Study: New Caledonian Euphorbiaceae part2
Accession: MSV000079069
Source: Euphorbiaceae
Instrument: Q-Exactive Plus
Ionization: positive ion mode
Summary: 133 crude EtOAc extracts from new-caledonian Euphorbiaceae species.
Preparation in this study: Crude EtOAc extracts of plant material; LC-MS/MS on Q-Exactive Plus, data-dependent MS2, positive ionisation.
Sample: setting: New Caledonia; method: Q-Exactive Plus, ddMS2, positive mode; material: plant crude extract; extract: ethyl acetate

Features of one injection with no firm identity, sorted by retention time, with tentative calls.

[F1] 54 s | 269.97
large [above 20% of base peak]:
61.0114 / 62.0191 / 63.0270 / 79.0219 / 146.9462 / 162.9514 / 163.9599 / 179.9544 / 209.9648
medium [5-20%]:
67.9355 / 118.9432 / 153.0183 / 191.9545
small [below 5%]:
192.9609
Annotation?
Likely inorganic or metal-containing ion. Confidence 0.80.

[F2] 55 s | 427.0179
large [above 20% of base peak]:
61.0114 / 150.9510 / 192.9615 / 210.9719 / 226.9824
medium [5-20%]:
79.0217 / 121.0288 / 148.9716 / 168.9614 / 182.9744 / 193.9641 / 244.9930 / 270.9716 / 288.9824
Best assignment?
Likely inorganic or metal-containing ion. Confidence 0.80.

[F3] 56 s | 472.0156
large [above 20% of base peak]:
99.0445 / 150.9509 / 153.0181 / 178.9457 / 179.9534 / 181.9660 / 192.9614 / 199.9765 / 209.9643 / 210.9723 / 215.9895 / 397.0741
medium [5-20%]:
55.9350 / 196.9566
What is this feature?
Likely inorganic or metal-containing ion. Confidence 0.80.

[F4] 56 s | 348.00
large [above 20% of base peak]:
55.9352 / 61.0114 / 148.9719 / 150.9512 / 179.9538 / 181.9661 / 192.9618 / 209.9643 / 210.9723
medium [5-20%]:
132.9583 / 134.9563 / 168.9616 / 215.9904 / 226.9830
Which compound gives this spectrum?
Likely inorganic or metal-containing ion. Confidence 0.80.

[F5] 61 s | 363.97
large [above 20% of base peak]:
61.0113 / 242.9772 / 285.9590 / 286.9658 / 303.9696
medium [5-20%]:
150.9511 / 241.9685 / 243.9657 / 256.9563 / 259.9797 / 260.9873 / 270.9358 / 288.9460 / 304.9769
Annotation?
Likely inorganic or metal-containing ion. Confidence 0.80.

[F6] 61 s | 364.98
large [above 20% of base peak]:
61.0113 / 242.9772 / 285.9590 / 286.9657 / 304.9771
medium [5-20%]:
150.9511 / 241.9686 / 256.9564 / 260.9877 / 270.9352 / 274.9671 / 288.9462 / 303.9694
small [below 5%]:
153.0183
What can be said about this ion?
Likely inorganic or metal-containing ion. Confidence 0.80.

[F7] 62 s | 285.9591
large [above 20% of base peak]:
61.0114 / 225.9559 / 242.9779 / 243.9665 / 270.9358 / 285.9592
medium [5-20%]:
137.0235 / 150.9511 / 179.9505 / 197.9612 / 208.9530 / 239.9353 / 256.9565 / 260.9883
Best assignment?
Likely inorganic or metal-containing ion. Confidence 0.65.

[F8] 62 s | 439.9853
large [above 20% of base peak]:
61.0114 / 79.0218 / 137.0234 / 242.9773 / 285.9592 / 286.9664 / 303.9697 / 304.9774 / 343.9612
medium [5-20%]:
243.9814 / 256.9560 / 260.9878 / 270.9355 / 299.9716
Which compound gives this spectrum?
Likely inorganic or metal-containing ion. Confidence 0.65.

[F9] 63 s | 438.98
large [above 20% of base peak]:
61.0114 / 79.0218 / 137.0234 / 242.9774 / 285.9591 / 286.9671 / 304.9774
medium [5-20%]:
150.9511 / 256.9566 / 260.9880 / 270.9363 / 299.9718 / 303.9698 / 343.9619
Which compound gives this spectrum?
Likely inorganic or metal-containing ion. Confidence 0.65.

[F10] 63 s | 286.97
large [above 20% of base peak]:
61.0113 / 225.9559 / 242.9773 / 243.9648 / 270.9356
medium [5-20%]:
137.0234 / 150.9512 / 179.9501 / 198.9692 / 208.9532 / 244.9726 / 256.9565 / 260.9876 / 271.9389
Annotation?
Likely inorganic or metal-containing ion. Confidence 0.65.

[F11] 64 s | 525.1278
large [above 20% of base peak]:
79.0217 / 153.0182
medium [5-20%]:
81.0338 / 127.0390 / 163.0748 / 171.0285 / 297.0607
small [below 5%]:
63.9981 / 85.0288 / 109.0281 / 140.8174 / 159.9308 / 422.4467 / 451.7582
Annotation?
Fragments with one fitting formula: 127.0390 C6H7O3+, 81.0338 C5H5O+.

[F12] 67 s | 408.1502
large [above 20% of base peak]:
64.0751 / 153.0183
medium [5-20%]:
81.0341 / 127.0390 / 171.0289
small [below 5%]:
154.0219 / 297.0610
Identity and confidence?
Fragments with one fitting formula: 127.0390 C6H7O3+, 81.0341 C5H5O+.

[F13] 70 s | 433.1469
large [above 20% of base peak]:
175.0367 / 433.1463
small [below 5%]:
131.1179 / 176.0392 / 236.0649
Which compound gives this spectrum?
Not annotated.

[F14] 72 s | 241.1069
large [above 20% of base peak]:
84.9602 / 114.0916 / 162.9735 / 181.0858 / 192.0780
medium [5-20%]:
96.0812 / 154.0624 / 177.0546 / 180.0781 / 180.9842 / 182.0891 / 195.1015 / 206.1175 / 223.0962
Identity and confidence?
Fragments with one fitting formula: 96.0812 C6H10N+.

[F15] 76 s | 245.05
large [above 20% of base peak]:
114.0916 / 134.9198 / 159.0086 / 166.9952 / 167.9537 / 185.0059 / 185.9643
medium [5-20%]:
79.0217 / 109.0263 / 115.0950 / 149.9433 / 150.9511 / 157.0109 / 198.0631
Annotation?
Likely inorganic or metal-containing ion. Confidence 0.80.

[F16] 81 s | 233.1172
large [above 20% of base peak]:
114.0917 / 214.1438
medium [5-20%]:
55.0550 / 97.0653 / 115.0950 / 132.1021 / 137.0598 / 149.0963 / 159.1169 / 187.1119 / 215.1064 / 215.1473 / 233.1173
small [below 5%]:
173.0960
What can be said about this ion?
Fragments with one fitting formula: 159.1169 C12H15+, 149.0963 C10H13O+, 114.0917 C6H12NO+, 97.0653 C6H9O+, 55.0550 C4H7+.

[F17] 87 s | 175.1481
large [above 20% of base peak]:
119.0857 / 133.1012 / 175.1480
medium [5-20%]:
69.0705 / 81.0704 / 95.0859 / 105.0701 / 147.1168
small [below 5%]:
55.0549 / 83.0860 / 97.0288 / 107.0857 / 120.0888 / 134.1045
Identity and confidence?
Fragments with one fitting formula: 119.0857 C9H11+, 107.0857 C8H11+, 105.0701 C8H9+, 95.0859 C7H11+, 83.0860 C6H11+, 81.0704 C6H9+, 69.0705 C5H9+, 55.0549 C4H7+.

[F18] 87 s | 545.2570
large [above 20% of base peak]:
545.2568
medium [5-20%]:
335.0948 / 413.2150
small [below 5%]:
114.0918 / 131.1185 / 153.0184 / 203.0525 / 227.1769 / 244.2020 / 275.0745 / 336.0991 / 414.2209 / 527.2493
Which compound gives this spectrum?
Unassigned.

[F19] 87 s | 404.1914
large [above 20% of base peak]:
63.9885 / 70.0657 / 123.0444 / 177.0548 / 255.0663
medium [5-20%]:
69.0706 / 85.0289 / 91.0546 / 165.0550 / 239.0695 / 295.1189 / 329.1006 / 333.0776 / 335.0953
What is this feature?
Fragments with one fitting formula: 123.0444 C7H7O2+, 91.0546 C7H7+, 85.0289 C4H5O2+, 70.0657 C4H8N+, 69.0706 C5H9+. Possible markers: 70.0657 (proline immonium).

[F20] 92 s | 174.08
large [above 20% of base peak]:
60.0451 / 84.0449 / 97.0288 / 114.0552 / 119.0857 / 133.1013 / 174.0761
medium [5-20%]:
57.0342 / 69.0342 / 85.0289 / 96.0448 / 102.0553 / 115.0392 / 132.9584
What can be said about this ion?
No annotation.

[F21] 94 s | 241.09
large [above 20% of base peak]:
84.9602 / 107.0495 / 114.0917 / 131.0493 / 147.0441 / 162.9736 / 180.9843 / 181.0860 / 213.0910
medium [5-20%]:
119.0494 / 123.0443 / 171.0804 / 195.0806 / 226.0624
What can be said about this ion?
Likely calcium adduct ion: CaC14H17O+. Confidence 0.55.

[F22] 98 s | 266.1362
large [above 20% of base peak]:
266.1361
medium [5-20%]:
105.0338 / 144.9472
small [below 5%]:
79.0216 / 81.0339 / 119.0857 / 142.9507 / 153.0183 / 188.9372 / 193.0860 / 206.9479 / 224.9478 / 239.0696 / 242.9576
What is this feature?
Fragments with one fitting formula: 81.0339 C5H5O+.

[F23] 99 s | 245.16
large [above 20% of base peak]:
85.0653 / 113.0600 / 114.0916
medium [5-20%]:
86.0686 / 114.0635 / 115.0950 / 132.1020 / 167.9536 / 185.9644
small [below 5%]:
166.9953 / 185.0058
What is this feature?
Fragments with one fitting formula: 132.1020 C6H14NO2+, 114.0916 C6H12NO+.

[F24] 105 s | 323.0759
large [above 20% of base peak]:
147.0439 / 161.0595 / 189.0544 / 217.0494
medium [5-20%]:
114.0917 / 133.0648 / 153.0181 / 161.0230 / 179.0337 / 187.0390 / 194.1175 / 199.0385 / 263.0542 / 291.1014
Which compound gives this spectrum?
Fragments with one fitting formula: 114.0917 C6H12NO+.

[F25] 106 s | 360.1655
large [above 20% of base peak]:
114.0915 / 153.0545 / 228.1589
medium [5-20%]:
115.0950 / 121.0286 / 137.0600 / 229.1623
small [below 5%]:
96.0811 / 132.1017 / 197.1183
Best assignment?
Fragments with one fitting formula: 114.0915 C6H12NO+.

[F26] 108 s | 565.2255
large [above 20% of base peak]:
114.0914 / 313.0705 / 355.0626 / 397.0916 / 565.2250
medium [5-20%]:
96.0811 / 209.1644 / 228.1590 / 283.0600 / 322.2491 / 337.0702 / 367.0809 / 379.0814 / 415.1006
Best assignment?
Fragments with one fitting formula: 114.0914 C6H12NO+, 96.0811 C6H10N+.

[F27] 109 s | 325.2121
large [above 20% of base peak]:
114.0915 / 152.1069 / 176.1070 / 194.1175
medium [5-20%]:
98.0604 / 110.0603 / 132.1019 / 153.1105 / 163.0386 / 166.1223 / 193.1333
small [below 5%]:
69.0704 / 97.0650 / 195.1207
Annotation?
Fragments with one fitting formula: 132.1019 C6H14NO2+, 114.0915 C6H12NO+, 110.0603 C6H8NO+, 98.0604 C5H8NO+.

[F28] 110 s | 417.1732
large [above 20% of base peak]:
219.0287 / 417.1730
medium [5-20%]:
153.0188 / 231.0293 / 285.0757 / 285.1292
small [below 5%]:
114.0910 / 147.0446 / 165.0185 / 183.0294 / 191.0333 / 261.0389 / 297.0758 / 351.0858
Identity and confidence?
Not annotated.

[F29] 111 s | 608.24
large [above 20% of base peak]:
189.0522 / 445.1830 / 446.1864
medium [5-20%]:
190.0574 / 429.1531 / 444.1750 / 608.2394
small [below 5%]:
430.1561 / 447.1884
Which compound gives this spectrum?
[M+Na]+ of C28H40O13; a weak lead is COc1cc(CC(CO)C(CO)Cc2cc(OC)c(OC3OC(CO)C(O)C(O)C3O)c(OC)c2)cc(OC)c1O or something close to it. The selected precursor is its M+1 isotope peak. Confidence 0.51.
